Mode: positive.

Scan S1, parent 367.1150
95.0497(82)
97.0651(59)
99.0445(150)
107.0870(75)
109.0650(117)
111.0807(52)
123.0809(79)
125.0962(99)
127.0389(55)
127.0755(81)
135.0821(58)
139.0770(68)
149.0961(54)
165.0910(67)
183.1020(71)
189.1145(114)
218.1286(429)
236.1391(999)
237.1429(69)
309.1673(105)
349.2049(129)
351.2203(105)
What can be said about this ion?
Best ion formula, uncertain: C19H20NaO6+. This scan alone may not settle the call. RT 146 s.

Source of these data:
Listed for the study as a whole: Homo sapiens, environmental samples
Mass spectrometer: Orbitrap (Q-Exactive)
Study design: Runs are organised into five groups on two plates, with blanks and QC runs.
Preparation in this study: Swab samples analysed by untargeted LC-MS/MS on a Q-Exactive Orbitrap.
Material: swab
Repository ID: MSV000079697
